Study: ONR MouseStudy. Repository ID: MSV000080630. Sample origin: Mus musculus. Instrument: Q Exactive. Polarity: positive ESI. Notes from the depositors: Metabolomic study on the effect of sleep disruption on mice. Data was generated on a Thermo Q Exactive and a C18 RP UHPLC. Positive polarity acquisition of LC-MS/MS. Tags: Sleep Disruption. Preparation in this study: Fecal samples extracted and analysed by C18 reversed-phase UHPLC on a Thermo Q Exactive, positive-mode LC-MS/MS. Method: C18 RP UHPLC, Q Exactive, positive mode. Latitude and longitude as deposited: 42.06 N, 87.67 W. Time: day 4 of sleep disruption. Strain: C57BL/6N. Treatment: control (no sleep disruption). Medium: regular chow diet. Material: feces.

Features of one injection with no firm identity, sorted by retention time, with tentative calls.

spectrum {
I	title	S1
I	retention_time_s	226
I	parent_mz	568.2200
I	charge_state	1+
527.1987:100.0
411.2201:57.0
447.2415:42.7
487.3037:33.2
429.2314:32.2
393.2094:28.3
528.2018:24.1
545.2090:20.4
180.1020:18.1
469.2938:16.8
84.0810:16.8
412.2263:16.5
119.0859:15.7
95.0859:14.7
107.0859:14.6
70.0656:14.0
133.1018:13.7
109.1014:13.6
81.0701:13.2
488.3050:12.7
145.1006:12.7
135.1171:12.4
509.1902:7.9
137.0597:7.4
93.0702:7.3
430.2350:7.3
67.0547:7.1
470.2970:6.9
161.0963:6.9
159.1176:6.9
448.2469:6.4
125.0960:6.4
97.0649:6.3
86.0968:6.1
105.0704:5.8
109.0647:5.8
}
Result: Fragments with one fitting formula: 159.1176 C12H15+, 135.1171 C10H15+, 133.1018 C10H13+, 119.0859 C9H11+, 109.1014 C8H13+, 107.0859 C8H11+, 105.0704 C8H9+, 95.0859 C7H11+, 93.0702 C7H9+, 86.0968 C5H12N+, 84.0810 C5H10N+, 81.0701 C6H9+, 70.0656 C4H8N+, 67.0547 C5H7+. Commonly read as 84.0810 (lysine or pipecolate immonium), though other structures fit. Formula candidates: C27H38NO10S+ 0.12. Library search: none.

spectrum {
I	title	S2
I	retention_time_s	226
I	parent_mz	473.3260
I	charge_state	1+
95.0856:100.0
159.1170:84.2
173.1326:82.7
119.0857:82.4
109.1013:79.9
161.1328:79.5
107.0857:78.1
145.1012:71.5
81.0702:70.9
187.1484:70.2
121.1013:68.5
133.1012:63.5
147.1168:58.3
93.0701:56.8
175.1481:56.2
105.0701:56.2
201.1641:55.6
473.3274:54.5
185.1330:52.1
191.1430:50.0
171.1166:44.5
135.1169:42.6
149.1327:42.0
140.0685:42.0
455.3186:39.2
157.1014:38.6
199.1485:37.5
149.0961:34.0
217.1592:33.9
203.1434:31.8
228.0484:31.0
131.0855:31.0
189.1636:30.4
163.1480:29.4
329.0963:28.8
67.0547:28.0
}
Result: Losses from the precursor: H2O to 455.3186. Fragments with one fitting formula: 173.1326 C13H17+, 163.1480 C12H19+, 161.1328 C12H17+, 159.1170 C12H15+, 157.1014 C12H13+, 149.1327 C11H17+, 147.1168 C11H15+, 145.1012 C11H13+, 135.1169 C10H15+, 133.1012 C10H13+, 131.0855 C10H11+, 119.0857 C9H11+, 109.1013 C8H13+, 107.0857 C8H11+, 105.0701 C8H9+, 95.0856 C7H11+, 93.0701 C7H9+, 81.0702 C6H9+, 67.0547 C5H7+. No formula scored well. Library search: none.

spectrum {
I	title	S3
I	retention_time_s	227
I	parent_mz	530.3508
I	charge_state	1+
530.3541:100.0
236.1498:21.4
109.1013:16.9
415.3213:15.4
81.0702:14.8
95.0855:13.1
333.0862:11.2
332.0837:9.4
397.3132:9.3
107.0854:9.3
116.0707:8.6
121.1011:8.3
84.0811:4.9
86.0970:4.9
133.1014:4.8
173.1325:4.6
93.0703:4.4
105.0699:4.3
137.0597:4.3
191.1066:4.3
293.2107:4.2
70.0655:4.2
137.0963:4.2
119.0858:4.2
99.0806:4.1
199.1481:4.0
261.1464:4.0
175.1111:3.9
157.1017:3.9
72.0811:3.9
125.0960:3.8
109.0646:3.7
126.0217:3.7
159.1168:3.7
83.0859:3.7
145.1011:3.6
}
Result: Fragments with one fitting formula: 173.1325 C13H17+, 159.1168 C12H15+, 157.1017 C12H13+, 145.1011 C11H13+, 133.1014 C10H13+, 119.0858 C9H11+, 116.0707 C5H10NO2+, 109.1013 C8H13+, 107.0854 C8H11+, 105.0699 C8H9+, 95.0855 C7H11+, 93.0703 C7H9+, 86.0970 C5H12N+, 84.0811 C5H10N+, 83.0859 C6H11+, 81.0702 C6H9+, 72.0811 C4H10N+, 70.0655 C4H8N+. Commonly read as 86.0970 (leucine or isoleucine immonium), 84.0811 (lysine or pipecolate immonium), 70.0655 (proline immonium), though other structures fit. Formula candidates: C28H52NO6S+ 0.16. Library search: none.

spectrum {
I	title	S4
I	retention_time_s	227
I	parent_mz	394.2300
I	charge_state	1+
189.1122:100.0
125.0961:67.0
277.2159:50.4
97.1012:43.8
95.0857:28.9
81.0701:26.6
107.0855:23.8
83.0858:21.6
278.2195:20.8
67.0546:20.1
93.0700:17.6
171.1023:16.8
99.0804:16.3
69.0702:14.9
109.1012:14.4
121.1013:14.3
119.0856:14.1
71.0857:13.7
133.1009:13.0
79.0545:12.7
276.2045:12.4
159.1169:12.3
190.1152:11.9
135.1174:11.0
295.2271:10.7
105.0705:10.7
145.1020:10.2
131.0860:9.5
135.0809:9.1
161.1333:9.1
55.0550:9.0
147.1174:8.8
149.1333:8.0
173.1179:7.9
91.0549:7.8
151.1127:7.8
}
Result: Fragments with one fitting formula: 161.1333 C12H17+, 159.1169 C12H15+, 151.1127 C10H15O+, 149.1333 C11H17+, 147.1174 C11H15+, 145.1020 C11H13+, 135.1174 C10H15+, 131.0860 C10H11+, 119.0856 C9H11+, 109.1012 C8H13+, 107.0855 C8H11+, 105.0705 C8H9+, 97.1012 C7H13+, 95.0857 C7H11+, 93.0700 C7H9+, 91.0549 C7H7+, 83.0858 C6H11+, 81.0701 C6H9+, 79.0545 C6H7+, 71.0857 C5H11+, 69.0702 C5H9+, 67.0546 C5H7+, 55.0550 C4H7+. No formula scored well. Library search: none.

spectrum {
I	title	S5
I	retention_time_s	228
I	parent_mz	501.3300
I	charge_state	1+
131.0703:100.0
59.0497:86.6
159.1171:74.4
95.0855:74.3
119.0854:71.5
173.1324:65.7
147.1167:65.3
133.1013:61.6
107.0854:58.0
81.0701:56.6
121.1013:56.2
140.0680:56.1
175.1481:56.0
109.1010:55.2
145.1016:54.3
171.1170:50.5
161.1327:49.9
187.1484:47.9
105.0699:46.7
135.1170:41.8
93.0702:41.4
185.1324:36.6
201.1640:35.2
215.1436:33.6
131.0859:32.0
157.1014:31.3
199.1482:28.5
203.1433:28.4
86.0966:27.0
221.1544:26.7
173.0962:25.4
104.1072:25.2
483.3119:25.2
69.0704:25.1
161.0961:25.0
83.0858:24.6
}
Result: Fragments with one fitting formula: 173.1324 C13H17+, 171.1170 C13H15+, 161.1327 C12H17+, 159.1171 C12H15+, 157.1014 C12H13+, 147.1167 C11H15+, 145.1016 C11H13+, 135.1170 C10H15+, 133.1013 C10H13+, 131.0859 C10H11+, 119.0854 C9H11+, 109.1010 C8H13+, 107.0854 C8H11+, 105.0699 C8H9+, 104.1072 C5H14NO+, 95.0855 C7H11+, 93.0702 C7H9+, 86.0966 C5H12N+, 83.0858 C6H11+, 81.0701 C6H9+, 69.0704 C5H9+, 59.0497 C3H7O+. Commonly read as 104.1072 (choline), 86.0966 (leucine or isoleucine immonium), though other structures fit. No formula scored well. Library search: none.

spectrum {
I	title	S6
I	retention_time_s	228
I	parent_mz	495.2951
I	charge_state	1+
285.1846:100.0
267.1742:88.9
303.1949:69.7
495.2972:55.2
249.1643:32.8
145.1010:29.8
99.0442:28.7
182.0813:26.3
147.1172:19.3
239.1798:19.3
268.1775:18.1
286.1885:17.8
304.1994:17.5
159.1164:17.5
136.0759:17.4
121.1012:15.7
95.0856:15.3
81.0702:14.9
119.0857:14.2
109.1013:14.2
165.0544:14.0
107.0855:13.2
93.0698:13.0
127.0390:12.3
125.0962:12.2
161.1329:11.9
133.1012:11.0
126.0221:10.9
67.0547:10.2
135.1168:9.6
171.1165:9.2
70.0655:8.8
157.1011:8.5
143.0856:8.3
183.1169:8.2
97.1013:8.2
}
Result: Best ion formula, uncertain: C27H43O8+. This spectrum alone may not be enough to confirm it. Estimated probability 0.58.
Peak assignments: 67.0547 C5H7+; 81.0702 C6H9+; 93.0698 C7H9+; 95.0856 C7H11+; 97.1013 C7H13+; 99.0442 C5H7O2+; 107.0855 C8H11+; 109.1013 C8H13+; 119.0857 C9H11+; 125.0962 C8H13O+; 127.0390 C6H7O3+; 133.1012 C10H13+; 135.1168 C10H15+; 143.0856 C11H11+; 145.1010 C11H13+; 147.1172 C11H15+; 157.1011 C12H13+; 159.1164 C12H15+; 161.1329 C12H17+; 165.0544 C9H9O3+; 171.1165 C13H15+; 183.1169 C14H15+; 239.1798 C18H23+; 249.1643 C19H21+; 267.1742 C19H23O+; 285.1846 C19H25O2+; 303.1949 C19H27O3+; 495.2972 C27H43O8+ (precursor)

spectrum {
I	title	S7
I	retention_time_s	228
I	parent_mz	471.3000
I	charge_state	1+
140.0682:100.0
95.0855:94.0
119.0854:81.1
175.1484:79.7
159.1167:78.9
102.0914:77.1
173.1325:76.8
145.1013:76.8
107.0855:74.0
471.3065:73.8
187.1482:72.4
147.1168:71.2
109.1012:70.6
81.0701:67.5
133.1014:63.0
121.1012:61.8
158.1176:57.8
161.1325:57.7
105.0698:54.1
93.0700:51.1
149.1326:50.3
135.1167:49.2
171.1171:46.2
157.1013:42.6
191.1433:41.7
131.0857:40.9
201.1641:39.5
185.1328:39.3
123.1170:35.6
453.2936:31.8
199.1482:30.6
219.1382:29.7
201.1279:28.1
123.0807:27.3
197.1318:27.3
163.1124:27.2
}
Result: Fragments with one fitting formula: 173.1325 C13H17+, 171.1171 C13H15+, 161.1325 C12H17+, 159.1167 C12H15+, 157.1013 C12H13+, 149.1326 C11H17+, 147.1168 C11H15+, 145.1013 C11H13+, 135.1167 C10H15+, 133.1014 C10H13+, 131.0857 C10H11+, 123.1170 C9H15+, 119.0854 C9H11+, 109.1012 C8H13+, 107.0855 C8H11+, 105.0698 C8H9+, 95.0855 C7H11+, 93.0700 C7H9+, 81.0701 C6H9+. No formula scored well. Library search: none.

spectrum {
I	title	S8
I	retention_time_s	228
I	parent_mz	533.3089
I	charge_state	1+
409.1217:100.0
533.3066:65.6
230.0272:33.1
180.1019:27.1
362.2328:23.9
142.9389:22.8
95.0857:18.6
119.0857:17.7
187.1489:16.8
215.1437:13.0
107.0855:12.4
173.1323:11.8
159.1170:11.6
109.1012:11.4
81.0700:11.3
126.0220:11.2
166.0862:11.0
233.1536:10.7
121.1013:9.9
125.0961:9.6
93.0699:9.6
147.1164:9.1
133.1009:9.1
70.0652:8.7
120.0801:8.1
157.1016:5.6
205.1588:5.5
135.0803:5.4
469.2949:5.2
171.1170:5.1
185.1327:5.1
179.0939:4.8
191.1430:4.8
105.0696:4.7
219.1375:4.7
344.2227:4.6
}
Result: Best ion formula, uncertain: C30H45O8+.

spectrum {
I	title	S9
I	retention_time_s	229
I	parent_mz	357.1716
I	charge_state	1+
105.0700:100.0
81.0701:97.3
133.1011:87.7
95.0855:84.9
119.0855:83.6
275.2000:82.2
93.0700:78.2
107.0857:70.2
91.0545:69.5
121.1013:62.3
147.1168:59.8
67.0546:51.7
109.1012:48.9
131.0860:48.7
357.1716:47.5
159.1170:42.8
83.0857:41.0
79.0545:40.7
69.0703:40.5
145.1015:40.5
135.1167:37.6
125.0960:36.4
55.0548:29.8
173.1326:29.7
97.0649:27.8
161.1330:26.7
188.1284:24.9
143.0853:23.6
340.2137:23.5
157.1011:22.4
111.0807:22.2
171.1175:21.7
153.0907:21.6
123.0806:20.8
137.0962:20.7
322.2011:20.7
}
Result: Fragments with one fitting formula: 173.1326 C13H17+, 171.1175 C13H15+, 161.1330 C12H17+, 159.1170 C12H15+, 157.1011 C12H13+, 147.1168 C11H15+, 145.1015 C11H13+, 135.1167 C10H15+, 133.1011 C10H13+, 131.0860 C10H11+, 119.0855 C9H11+, 109.1012 C8H13+, 107.0857 C8H11+, 105.0700 C8H9+, 95.0855 C7H11+, 93.0700 C7H9+, 91.0545 C7H7+, 83.0857 C6H11+, 81.0701 C6H9+, 79.0545 C6H7+, 69.0703 C5H9+, 67.0546 C5H7+, 55.0548 C4H7+. Commonly read as 91.0545 (benzyl or tropylium), though other structures fit. No formula scored well. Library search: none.

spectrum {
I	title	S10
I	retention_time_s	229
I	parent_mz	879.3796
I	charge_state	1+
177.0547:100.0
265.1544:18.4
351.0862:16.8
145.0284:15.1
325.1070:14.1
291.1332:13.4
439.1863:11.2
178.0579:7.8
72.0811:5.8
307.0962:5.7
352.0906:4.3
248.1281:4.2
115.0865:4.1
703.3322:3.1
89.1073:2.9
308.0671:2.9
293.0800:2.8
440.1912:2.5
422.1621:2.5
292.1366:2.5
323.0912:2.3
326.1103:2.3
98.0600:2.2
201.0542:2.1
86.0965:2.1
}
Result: C48H55N4O12+; most likely C48H54N4O12 as [M+H]+. No structure assigned. Estimated probability 0.89.
Peak assignments: 72.0811 C4H10N+; 115.0865 C5H11N2O+; 145.0284 C9H5O2+; 177.0547 C10H9O3+; 248.1281 C14H18NO3+; 265.1544 C14H21N2O3+; 291.1332 C15H19N2O4+

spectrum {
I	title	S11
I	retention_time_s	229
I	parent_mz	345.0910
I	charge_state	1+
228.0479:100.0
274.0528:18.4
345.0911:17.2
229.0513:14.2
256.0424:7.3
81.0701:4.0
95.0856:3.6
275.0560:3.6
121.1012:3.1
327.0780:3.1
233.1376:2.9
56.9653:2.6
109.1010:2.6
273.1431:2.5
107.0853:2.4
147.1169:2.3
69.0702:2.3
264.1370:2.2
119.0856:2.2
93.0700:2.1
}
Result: C17H17N2O4S+; most likely C17H16N2O4S as [M+H]+. No structure assigned. Estimated probability 0.73.
Peak assignments: 228.0479 C13H10NOS+; 256.0424 C14H10NO2S+ loss of C3H7NO2; 274.0528 C14H12NO3S+ loss of C3H5NO; 345.0911 C17H17N2O4S+ (precursor)

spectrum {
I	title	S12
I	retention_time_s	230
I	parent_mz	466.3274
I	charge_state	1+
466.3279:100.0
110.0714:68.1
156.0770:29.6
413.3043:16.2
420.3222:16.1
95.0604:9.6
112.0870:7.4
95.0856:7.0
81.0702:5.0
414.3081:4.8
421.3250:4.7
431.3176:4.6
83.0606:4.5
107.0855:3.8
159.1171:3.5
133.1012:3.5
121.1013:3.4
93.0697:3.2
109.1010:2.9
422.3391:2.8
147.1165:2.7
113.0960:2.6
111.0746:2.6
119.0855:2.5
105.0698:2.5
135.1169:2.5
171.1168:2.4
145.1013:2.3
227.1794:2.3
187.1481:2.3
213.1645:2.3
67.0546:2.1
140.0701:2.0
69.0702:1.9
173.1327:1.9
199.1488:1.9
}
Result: Best ion formula, uncertain: C25H44N3O5+. Estimated probability 0.53.
Peak assignments: 81.0702 C6H9+; 83.0606 C4H7N2+; 93.0697 C7H9+; 95.0604 C5H7N2+; 95.0856 C7H11+; 107.0855 C8H11+; 109.1010 C8H13+; 110.0714 C5H8N3+; 112.0870 C5H10N3+; 133.1012 C10H13+; 147.1165 C11H15+; 156.0770 C6H10N3O2+; 159.1171 C12H15+; 420.3222 C24H42N3O3+ loss of CH2O2; 422.3391 C24H44N3O3+ loss of CO2; 466.3279 C25H44N3O5+ (precursor)
Possible structures for C25H43N3O5 [M+H]+ (probability): O=C(O)CCCCCCCCCCCCCCCCCC(=O)NC(Cc1cnc[nH]1)C(=O)O (in silico) (10%); not listed (90%)

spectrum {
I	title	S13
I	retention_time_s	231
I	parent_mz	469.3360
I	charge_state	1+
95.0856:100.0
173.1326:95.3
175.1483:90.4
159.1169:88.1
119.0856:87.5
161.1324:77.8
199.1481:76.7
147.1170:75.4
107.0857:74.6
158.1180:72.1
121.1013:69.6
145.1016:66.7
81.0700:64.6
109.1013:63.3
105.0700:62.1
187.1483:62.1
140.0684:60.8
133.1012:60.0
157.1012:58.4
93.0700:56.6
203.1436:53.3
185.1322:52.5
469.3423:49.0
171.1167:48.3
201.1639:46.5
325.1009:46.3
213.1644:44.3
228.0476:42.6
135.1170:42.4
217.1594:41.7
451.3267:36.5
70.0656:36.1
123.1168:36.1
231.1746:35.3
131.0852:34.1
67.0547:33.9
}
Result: Losses from the precursor: H2O to 451.3267. Fragments with one fitting formula: 173.1326 C13H17+, 161.1324 C12H17+, 159.1169 C12H15+, 157.1012 C12H13+, 147.1170 C11H15+, 145.1016 C11H13+, 135.1170 C10H15+, 133.1012 C10H13+, 123.1168 C9H15+, 119.0856 C9H11+, 109.1013 C8H13+, 107.0857 C8H11+, 105.0700 C8H9+, 95.0856 C7H11+, 93.0700 C7H9+, 81.0700 C6H9+, 70.0656 C4H8N+, 67.0547 C5H7+. Commonly read as 70.0656 (proline immonium), though other structures fit. Formula candidates: C24H45N4O5+ 0.15. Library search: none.

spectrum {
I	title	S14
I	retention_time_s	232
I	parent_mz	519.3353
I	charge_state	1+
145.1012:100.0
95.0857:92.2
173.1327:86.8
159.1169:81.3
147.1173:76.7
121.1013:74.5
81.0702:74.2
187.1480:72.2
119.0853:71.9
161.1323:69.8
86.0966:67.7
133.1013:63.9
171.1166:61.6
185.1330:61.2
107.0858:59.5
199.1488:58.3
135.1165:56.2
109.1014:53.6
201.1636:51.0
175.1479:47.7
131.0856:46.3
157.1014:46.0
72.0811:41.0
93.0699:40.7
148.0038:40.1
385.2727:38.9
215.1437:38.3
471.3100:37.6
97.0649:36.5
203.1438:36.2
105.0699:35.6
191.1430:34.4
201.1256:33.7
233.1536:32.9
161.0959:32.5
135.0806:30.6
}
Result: Fragments with one fitting formula: 173.1327 C13H17+, 161.1323 C12H17+, 159.1169 C12H15+, 157.1014 C12H13+, 147.1173 C11H15+, 145.1012 C11H13+, 133.1013 C10H13+, 131.0856 C10H11+, 119.0853 C9H11+, 109.1014 C8H13+, 107.0858 C8H11+, 105.0699 C8H9+, 95.0857 C7H11+, 93.0699 C7H9+, 86.0966 C5H12N+, 81.0702 C6H9+, 72.0811 C4H10N+. Commonly read as 86.0966 (leucine or isoleucine immonium), though other structures fit. No formula scored well. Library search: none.

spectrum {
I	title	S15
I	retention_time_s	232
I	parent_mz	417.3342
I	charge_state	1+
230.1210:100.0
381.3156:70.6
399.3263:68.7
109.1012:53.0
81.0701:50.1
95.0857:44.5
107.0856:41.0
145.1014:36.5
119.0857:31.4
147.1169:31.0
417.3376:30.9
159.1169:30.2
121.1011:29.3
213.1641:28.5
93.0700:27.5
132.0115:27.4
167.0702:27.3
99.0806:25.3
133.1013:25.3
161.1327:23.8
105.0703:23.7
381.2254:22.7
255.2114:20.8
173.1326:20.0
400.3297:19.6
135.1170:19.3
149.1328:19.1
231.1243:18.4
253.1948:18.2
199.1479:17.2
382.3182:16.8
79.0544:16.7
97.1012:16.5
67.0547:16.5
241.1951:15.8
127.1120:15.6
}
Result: The ion is C27H45O3+. Estimated probability 1.00.
Peak assignments: 67.0547 C5H7+; 79.0544 C6H7+; 81.0701 C6H9+; 93.0700 C7H9+; 95.0857 C7H11+; 97.1012 C7H13+; 99.0806 C6H11O+; 105.0703 C8H9+; 107.0856 C8H11+; 109.1012 C8H13+; 119.0857 C9H11+; 127.1120 C8H15O+; 133.1013 C10H13+; 135.1170 C10H15+; 145.1014 C11H13+; 147.1169 C11H15+; 149.1328 C11H17+; 159.1169 C12H15+; 161.1327 C12H17+; 167.0702 C9H11O3+; 173.1326 C13H17+; 199.1479 C15H19+; 213.1641 C16H21+; 241.1951 C18H25+; 255.2114 C19H27+; 381.3156 C27H41O+ loss of 2 H2O; 399.3263 C27H43O2+ loss of H2O; 417.3376 C27H45O3+ (precursor)

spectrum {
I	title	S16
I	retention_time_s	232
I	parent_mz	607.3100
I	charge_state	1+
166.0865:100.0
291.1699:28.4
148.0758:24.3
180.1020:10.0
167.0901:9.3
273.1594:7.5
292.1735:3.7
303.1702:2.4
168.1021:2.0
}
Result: Best ion formula, uncertain: C33H43N4O7+. Class: Tetrapyrroles and derivatives. Estimated probability 0.88.
Peak assignments: 148.0758 C9H10NO+; 166.0865 C9H12NO2+; 180.1020 C10H14NO2+; 273.1594 C16H21N2O2+; 291.1699 C16H23N2O3+
